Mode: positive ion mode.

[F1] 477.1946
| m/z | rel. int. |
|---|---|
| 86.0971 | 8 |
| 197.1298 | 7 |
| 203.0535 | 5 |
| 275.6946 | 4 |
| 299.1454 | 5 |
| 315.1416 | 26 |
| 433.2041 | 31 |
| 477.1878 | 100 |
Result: Composition C24H30NO9+; not identified further. The selected precursor is its M+1 isotope peak. RT = 269 s

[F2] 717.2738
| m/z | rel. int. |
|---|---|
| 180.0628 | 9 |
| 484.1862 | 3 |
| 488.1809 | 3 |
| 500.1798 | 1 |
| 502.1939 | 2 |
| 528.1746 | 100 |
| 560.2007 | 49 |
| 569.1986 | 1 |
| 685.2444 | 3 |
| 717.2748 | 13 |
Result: C35H42N4NaO11+; most likely C35H42N4O11 as [M+Na]+. No structure assigned. Likely class: Tetrapyrroles and derivatives. This ion alone may not settle the call. (p = 0.86). RT = 289 s.
Peaks: 180.0628: C7H11NNaO3+; 528.1746: C27H27N3NaO7+ (C8H15NO4 lost); 560.2007: C28H31N3NaO8+ (C7H11NO3 lost); 717.2748: C35H42N4NaO11+ (precursor)

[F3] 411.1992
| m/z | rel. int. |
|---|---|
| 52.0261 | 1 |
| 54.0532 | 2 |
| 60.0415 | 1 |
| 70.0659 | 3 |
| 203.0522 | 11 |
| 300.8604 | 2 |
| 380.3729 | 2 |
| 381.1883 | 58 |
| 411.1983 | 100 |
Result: C19H32NaO8+; most likely C19H32O8 as [M+Na]+. No structure assigned. This scan alone may not settle the call. (p = 0.91). RT = 281 s.
Peaks: 203.0522: C6H12NaO6+; 381.1883: C18H30NaO7+ (CH2O lost); 411.1983: C19H32NaO8+ (precursor)

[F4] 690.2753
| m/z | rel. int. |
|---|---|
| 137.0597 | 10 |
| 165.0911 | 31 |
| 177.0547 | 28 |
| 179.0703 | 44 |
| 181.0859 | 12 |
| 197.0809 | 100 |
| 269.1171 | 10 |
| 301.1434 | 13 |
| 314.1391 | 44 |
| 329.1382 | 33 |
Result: Ion formula probably C34H44NO14+. (p = 0.59). RT = 282 s.
Peaks: 137.0597: C8H9O2+; 165.0911: C10H13O2+; 177.0547: C10H9O3+; 179.0703: C10H11O3+; 181.0859: C10H13O3+; 197.0809: C10H13O4+; 269.1171: C17H17O3+; 301.1434: C18H21O4+; 314.1391: C18H20NO4+; 329.1382: C19H21O5+

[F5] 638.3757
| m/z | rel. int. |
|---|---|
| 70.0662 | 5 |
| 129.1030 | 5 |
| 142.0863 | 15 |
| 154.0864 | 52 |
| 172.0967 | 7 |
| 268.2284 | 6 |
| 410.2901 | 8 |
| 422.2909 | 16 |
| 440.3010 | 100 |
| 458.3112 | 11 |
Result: Small ions: 172.0967 C8H14NO3+, 154.0864 C8H12NO2+, 142.0863 C7H12NO2+. No formula scored well. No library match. RT = 280 s

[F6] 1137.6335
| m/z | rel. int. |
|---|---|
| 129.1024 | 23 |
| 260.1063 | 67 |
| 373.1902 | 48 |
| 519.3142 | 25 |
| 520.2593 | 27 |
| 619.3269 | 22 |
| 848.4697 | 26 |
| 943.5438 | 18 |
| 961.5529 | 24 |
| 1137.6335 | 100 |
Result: [M+H]+ of C52H88N12O14S; a weak lead is CCC(C)C(NC(=O)C(CCC(N)=O)NC(=O)C(N)CCSC)C(=O)NC(Cc1ccccc1)C(=O)NC(C(=O)NC(CCCCN)C(=O)NC(C(=O)NC(CC(C)C)C(=O)NC(C(=O)NCC(=O)O)C(C)O)C(C)O)C(C)C or something close to it. (p = 0.51). RT = 258 s.
Peaks: 129.1024: C6H13N2O+; 1137.6335: C52H89N12O14S+ (precursor)

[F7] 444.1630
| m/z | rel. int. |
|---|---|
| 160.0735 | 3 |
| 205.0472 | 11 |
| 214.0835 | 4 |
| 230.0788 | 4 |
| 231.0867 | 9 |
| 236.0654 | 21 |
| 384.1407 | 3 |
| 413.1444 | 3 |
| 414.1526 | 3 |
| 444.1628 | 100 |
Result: C21H27NNaO8+; most likely C21H27NO8 as [M+Na]+. No structure assigned. This ion alone may not settle the call. (p = 0.81). RT = 267 s.
Peaks: 160.0735: C8H11NNaO+; 205.0472: C9H10NaO4+; 214.0835: C11H13NNaO2+; 230.0788: C11H13NNaO3+; 231.0867: C10H15O6+; 236.0654: C10H13NaO5+•; 413.1444: C20H24NNaO7+•; 414.1526: C20H25NNaO7+ (CH2O lost); 444.1628: C21H27NNaO8+ (precursor)

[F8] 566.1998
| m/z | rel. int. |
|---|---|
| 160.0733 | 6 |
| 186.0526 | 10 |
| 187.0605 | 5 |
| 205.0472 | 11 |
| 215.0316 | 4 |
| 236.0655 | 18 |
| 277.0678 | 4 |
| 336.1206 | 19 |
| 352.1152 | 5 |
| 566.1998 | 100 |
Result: C28H33NNaO10+; most likely C28H33NO10 as [M+Na]+. No structure assigned. (p = 0.87). RT = 287 s.
Peaks: 160.0733: C8H11NNaO+; 186.0526: C9H9NNaO2+; 187.0605: C8H11O5+; 205.0472: C9H10NaO4+; 215.0316: C10H8NaO4+; 236.0655: C10H13NaO5+•; 277.0678: C12H14NaO6+; 336.1206: C18H19NNaO4+; 352.1152: C18H19NNaO5+; 566.1998: C28H33NNaO10+ (precursor)

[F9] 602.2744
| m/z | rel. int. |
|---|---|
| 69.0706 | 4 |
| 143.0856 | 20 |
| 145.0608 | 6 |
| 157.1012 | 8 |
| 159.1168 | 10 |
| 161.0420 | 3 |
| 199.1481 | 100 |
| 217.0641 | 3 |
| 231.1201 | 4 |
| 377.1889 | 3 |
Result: Small ions: 159.1168 C12H15+, 157.1012 C12H13+, 145.0608 C5H9N2O3+, 143.0856 C11H11+. No formula scored well. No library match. RT = 260 s

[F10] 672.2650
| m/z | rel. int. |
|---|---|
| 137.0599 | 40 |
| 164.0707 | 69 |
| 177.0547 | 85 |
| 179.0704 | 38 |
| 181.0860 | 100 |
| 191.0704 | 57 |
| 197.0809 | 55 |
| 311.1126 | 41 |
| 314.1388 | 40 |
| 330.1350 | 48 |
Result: C34H42NO13+; most likely C34H41NO13 as [M+H]+. No structure assigned. (p = 0.77). RT = 278 s.
Peaks: 137.0599: C8H9O2+; 164.0707: C9H10NO2+; 177.0547: C10H9O3+; 179.0704: C10H11O3+; 181.0860: C10H13O3+; 191.0704: C11H11O3+; 197.0809: C10H13O4+; 311.1126: C15H19O7+; 314.1388: C18H20NO4+; 330.1350: C18H20NO5+

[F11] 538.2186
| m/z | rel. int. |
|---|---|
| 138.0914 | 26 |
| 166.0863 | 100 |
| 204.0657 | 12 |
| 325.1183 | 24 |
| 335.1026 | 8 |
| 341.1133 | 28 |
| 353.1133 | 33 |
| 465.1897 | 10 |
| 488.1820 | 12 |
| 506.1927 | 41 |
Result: C28H32N3O8+; most likely C28H31N3O8 as [M+H]+. No structure assigned. (p = 0.82). RT = 288 s.
Peaks: 138.0914: C8H12NO+; 166.0863: C9H12NO2+; 204.0657: C11H10NO3+; 325.1183: C18H17N2O4+; 335.1026: C19H15N2O4+; 341.1133: C18H17N2O5+ (C10H15NO3 lost); 353.1133: C19H17N2O5+ (C9H15NO3 lost); 488.1820: C27H26N3O6+ (CH6O2 lost); 506.1927: C27H28N3O7+ (CH4O lost)

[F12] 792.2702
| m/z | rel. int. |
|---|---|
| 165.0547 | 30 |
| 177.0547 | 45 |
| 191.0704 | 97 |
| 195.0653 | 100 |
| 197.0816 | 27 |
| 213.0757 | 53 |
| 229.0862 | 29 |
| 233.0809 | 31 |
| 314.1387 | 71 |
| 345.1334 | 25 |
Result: Ion formula probably C37H46NO18+. (p = 0.81). RT = 259 s.
Peaks: 165.0547: C9H9O3+; 177.0547: C10H9O3+; 191.0704: C11H11O3+; 195.0653: C10H11O4+; 197.0816: C10H13O4+; 213.0757: C10H13O5+; 229.0862: C14H13O3+; 233.0809: C13H13O4+; 314.1387: C18H20NO4+; 345.1334: C19H21O6+

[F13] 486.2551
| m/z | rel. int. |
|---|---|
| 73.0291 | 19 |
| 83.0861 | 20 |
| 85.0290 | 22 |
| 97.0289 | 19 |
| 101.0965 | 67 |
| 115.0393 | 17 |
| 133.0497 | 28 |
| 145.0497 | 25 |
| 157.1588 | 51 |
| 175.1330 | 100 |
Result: Ion formula probably C20H40NO12+. This scan alone may not settle the call. (p = 0.71). RT = 273 s.
Peaks: 73.0291: C3H5O2+; 83.0861: C6H11+; 85.0290: C4H5O2+; 97.0289: C5H5O2+; 101.0965: C6H13O+; 115.0393: C5H7O3+; 133.0497: C5H9O4+; 145.0497: C6H9O4+; 157.1588: C10H21O+; 175.1330: C9H19O3+

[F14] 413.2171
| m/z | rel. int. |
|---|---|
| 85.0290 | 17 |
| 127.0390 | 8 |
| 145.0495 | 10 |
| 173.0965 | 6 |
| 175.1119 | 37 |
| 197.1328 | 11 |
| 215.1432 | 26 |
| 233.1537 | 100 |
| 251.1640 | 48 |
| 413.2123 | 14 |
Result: C21H33O8+; most likely C21H32O8 as [M+H]+. No structure assigned. (p = 0.88). RT = 275 s.
Peaks: 85.0290: C4H5O2+; 127.0390: C6H7O3+; 145.0495: C6H9O4+; 173.0965: C12H13O+; 175.1119: C12H15O+; 197.1328: C15H17+; 215.1432: C15H19O+ (C6H14O7 lost); 233.1537: C15H21O2+ (C6H12O6 lost); 251.1640: C15H23O3+ (C6H10O5 lost)

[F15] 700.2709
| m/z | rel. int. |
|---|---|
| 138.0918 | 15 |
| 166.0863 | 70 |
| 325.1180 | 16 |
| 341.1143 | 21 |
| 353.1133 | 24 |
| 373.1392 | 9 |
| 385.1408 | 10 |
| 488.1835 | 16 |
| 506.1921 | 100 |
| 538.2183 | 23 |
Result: Ion formula probably C34H42N3O13+. (p = 0.73). RT = 258 s.
Peaks: 138.0918: C8H12NO+; 166.0863: C9H12NO2+; 325.1180: C18H17N2O4+; 341.1143: C18H17N2O5+; 353.1133: C19H17N2O5+; 373.1392: C19H21N2O6+; 385.1408: C20H21N2O6+; 506.1921: C27H28N3O7+ (C7H14O6 lost); 538.2183: C28H32N3O8+ (C6H10O5 lost)

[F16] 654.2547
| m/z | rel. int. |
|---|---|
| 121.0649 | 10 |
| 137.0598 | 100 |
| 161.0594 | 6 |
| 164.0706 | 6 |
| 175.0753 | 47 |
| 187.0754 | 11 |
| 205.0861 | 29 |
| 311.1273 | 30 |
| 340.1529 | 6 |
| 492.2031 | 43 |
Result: Ion formula probably C34H40NO12+. (p = 0.75). RT = 269 s.
Peaks: 121.0649: C8H9O+; 137.0598: C8H9O2+; 161.0594: C10H9O2+; 164.0706: C9H10NO2+; 175.0753: C11H11O2+; 187.0754: C12H11O2+; 205.0861: C12H13O3+; 311.1273: C19H19O4+; 492.2031: C28H30NO7+ (C6H10O5 lost)

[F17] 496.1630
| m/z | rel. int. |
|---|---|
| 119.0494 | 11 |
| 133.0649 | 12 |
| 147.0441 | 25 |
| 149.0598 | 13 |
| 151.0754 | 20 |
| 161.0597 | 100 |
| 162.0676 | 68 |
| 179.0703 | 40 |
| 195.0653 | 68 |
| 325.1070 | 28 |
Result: Candidate ion formulas, none certain: C23H30NO9S+, score 0.62. Under C23H30NO9S+: assigned ions: 325.1070 C19H17O5+, 195.0653 C10H11O4+, 179.0703 C10H11O3+, 161.0597 C10H9O2+, 151.0754 C9H11O2+, 149.0598 C9H9O2+, 147.0441 C9H7O2+, 133.0649 C9H9O+, 119.0494 C8H7O+. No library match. RT = 265 s

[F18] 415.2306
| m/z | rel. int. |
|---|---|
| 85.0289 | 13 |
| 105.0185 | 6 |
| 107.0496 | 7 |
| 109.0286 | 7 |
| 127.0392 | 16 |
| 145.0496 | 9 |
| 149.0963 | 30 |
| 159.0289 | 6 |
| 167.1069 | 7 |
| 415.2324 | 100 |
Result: Small ions: 167.1069 C10H15O2+, 159.0289 C6H7O5+, 149.0963 C10H13O+, 145.0496 C6H9O4+, 127.0392 C6H7O3+, 109.0286 C6H5O2+, 107.0496 C7H7O+, 105.0185 C3H5O4+, 85.0289 C4H5O2+. Candidate ion formulas, none certain: C19H36NaO8+, score 0.17. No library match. RT = 269 s

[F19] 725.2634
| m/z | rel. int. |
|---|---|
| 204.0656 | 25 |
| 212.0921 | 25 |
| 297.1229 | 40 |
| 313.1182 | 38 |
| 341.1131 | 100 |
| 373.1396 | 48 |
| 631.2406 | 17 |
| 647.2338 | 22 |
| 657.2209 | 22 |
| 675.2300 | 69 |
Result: No formula scored well. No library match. RT = 282 s

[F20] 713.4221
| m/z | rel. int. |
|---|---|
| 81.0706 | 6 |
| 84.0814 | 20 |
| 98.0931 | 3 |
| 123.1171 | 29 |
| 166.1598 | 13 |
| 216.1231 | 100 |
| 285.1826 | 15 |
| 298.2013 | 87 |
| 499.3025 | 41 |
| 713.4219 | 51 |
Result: Small ions: 123.1171 C9H15+, 84.0814 C5H10N+. Candidate ion formulas, none certain: C36H61N2O12+, score 0.29. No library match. RT = 261 s

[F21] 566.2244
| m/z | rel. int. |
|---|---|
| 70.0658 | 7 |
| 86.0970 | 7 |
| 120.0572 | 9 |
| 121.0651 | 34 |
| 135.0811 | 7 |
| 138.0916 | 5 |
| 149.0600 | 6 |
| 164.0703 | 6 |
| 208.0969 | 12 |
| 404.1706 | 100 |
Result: Ion formula probably C27H36NO12+. This scan alone may not settle the call. (p = 0.64). RT = 280 s.
Peaks: 121.0651: C8H9O+; 135.0811: C9H11O+; 149.0600: C9H9O2+; 164.0703: C9H10NO2+; 208.0969: C11H14NO3+; 404.1706: C21H26NO7+ (C6H10O5 lost)

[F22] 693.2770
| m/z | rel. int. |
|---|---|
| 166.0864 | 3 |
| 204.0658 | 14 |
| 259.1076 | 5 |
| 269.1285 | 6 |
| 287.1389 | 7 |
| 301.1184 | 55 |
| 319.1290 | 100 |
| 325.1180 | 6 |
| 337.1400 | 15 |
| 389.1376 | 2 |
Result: Ion formula probably C35H41N4O11+. Likely class: Tetrapyrroles and derivatives. (p = 0.74). RT = 291 s.
Peaks: 204.0658: C11H10NO3+; 259.1076: C14H15N2O3+; 269.1285: C16H17N2O2+; 287.1389: C16H19N2O3+; 301.1184: C16H17N2O4+; 319.1290: C16H19N2O5+; 325.1180: C18H17N2O4+; 337.1400: C16H21N2O6+

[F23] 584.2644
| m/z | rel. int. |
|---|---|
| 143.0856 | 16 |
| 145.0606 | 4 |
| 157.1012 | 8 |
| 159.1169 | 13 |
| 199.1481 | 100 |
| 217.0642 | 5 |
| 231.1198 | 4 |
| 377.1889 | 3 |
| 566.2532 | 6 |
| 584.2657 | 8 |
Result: Ion formula probably C27H42N3O9S+. (p = 0.51). RT = 263 s.
Peaks: 143.0856: C11H11+; 145.0606: C5H9N2O3+; 157.1012: C12H13+; 159.1169: C12H15+; 199.1481: C15H19+; 566.2532: C27H40N3O8S+ (H2O lost); 584.2657: C27H42N3O9S+ (precursor)

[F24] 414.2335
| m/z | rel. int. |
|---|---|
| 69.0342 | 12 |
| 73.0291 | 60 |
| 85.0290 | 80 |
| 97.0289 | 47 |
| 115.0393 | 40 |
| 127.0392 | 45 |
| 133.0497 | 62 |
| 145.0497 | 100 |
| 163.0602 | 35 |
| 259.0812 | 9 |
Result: [M+NH4]+ of C17H32O10; a weak lead is hexyl 6-O-pentopyranosylhexopyranoside, CCCCCCOC1OC(COC2OCC(O)C(O)C2O)C(O)C(O)C1O or something close to it. Likely class: Fatty Acyls. (p = 0.53). RT = 272 s.
Peaks: 69.0342: C4H5O+; 73.0291: C3H5O2+; 85.0290: C4H5O2+; 97.0289: C5H5O2+; 115.0393: C5H7O3+; 127.0392: C6H7O3+; 133.0497: C5H9O4+; 145.0497: C6H9O4+; 163.0602: C6H11O5+
Chance of each structure for C17H32O10 [M+NH4]+: hexyl 6-O-pentopyranosylhexopyranoside, CCCCCCOC1OC(COC2OCC(O)C(O)C2O)C(O)C(O)C1O: 42%; 1-Hexanol arabinosylglucoside, CCCCCCOC1OC(COC2OC(CO)C(O)C2O)C(O)C(O)C1O: 9%; not listed: 49%

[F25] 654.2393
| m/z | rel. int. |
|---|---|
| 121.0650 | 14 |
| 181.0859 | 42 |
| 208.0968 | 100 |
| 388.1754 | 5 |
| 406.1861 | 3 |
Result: C30H40NO15+; most likely C30H39NO15 as [M+H]+. No structure assigned. (p = 0.76). RT = 290 s.
Peaks: 121.0650: C8H9O+; 181.0859: C10H13O3+; 208.0968: C11H14NO3+; 388.1754: C21H26NO6+
Chance of each structure for C30H39NO15 [M+H]+: C=CC1C(OC2OC(COC(=O)CC(=O)O)C(O)C(O)C2O)OC=C(C(=O)OC)C1CC1NCCc2cc(OC)c(OC)c(O)c21 (in silico): 11%; C=CC1C(OC2OC(COC(=O)CC(=O)O)C(O)C(O)C2O)OC=C(C(=O)OC)C1CC1NCCc2c1cc(OC)c(OC)c2O (in silico): 8%; not listed: 81%

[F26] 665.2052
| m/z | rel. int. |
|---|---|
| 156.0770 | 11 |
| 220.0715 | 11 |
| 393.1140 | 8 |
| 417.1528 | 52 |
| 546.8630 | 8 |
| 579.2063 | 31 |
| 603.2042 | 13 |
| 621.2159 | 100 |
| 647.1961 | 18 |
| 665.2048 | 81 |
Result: Ion formula probably C29H38NaO16+. (p = 0.86). RT = 258 s.
Peaks: 220.0715: C10H13NaO4+•; 417.1528: C20H26NaO8+; 579.2063: C26H36NaO13+ (C3H2O3 lost); 603.2042: C28H36NaO13+ (CH2O3 lost); 621.2159: C28H38NaO14+ (CO2 lost); 647.1961: C29H36NaO15+ (H2O lost); 665.2048: C29H38NaO16+ (precursor)

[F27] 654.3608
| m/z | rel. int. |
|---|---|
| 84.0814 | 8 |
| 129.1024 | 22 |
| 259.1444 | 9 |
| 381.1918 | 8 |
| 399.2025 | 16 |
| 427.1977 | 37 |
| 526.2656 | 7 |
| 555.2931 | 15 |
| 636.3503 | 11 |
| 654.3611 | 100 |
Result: Losses from the precursor: H2O to 636.3503. Small ions: 129.1024 C6H13N2O+, 84.0814 C5H10N+. Candidate ion formulas, none certain: C33H48N7O7+, score 0.12. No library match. RT = 276 s

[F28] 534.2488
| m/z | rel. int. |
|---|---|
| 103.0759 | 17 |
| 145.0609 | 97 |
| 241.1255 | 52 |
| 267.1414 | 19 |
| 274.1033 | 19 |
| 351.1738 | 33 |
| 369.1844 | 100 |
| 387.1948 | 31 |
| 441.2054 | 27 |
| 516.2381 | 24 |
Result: Ion formula probably C31H36NO7+. This ion alone may not settle the call. RT = 272 s

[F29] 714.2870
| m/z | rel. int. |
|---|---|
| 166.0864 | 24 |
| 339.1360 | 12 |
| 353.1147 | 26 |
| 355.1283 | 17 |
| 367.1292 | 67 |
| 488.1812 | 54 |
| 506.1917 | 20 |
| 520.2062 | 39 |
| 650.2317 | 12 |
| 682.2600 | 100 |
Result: C35H44N3O13+; most likely C35H43N3O13 as [M+H]+. No structure assigned. (p = 0.87). RT = 272 s.
Peaks: 166.0864: C9H12NO2+; 353.1147: C19H17N2O5+; 367.1292: C20H19N2O5+; 488.1812: C27H26N3O6+; 506.1917: C27H28N3O7+; 520.2062: C25H32N2O10+•; 682.2600: C34H40N3O12+ (CH4O lost)

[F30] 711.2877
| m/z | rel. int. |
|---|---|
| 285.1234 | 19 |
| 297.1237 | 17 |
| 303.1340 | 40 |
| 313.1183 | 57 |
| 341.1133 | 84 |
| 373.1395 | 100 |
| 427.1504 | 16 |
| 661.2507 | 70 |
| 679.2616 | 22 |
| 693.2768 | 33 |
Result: Ion formula probably C35H43N4O12+. (p = 0.52). RT = 280 s.
Peaks: 285.1234: C16H17N2O3+; 297.1237: C17H17N2O3+; 303.1340: C16H19N2O4+; 313.1183: C17H17N2O4+; 341.1133: C18H17N2O5+; 373.1395: C19H21N2O6+; 427.1504: C22H23N2O7+; 661.2507: C34H37N4O10+ (CH6O2 lost); 679.2616: C34H39N4O11+ (CH4O lost); 693.2768: C35H41N4O11+ (H2O lost)

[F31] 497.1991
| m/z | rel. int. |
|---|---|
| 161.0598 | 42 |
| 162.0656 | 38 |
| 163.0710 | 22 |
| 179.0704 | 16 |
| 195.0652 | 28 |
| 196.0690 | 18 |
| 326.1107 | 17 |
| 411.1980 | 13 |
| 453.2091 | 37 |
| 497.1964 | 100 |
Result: Losses from the precursor: CO2 to 453.2091. No formula scored well. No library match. RT = 265 s

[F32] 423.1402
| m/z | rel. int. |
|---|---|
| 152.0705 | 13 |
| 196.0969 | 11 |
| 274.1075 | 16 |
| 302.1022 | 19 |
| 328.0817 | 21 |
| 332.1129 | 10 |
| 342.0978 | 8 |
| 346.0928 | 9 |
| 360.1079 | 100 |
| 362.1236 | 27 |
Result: Ion formula probably C19H23N2O9+. (p = 0.63). RT = 257 s.
Peaks: 152.0705: C8H10NO2+; 196.0969: C10H14NO3+; 274.1075: C15H16NO4+ (C4H7NO5 lost); 302.1022: C16H16NO5+ (C3H7NO4 lost); 328.0817: C17H14NO6+ (C2H9NO3 lost); 332.1129: C17H18NO6+ (C2H5NO3 lost); 342.0978: C18H16NO6+ (CH7NO3 lost); 346.0928: C17H16NO7+ (C2H7NO2 lost); 360.1079: C18H18NO7+ (CH5NO2 lost); 362.1236: C18H20NO7+ (CH3NO2 lost)

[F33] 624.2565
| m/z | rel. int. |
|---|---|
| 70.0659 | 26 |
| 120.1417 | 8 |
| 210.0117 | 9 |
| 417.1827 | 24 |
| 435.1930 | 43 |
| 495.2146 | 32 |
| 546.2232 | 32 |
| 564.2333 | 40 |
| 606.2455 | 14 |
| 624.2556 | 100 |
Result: Losses from the precursor: H2O to 606.2455, C5H7NO3 to 495.2146. No formula scored well. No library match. RT = 264 s

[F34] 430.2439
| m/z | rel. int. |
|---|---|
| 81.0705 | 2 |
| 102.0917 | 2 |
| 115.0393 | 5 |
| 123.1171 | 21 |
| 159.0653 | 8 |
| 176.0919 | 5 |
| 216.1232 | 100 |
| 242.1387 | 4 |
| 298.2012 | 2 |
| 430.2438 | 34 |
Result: Likely COC(=O)CCC(=O)OCCN1C(C)(C)CC(OC(=O)CCC(=O)OC)CC1(C)C (C21H35NO8, [M+H]+). Likely class: Carboxylic acids and derivatives. (p = 0.77). RT = 273 s.
Peaks: 115.0393: C5H7O3+ (*C(=O)CCC(=O)OC); 123.1171: C9H15+; 159.0653: C7H11O4+ (*CCOC(=O)CCC(=O)OC); 176.0919: C7H14NO4+; 216.1232: C10H18NO4+; 242.1387: C12H20NO4+ (C9H16O4 lost); 430.2438: C21H36NO8+ (precursor)
Chance of each structure for C21H35NO8 [M+H]+: COC(=O)CCC(=O)OCCN1C(C)(C)CC(OC(=O)CCC(=O)OC)CC1(C)C: 77%; not listed: 23%

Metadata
Study organism: Viridiplantae
Acquired on: Orbitrap Fusion
Run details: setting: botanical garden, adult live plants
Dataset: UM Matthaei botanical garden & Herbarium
Tags: Plant peptides
MassIVE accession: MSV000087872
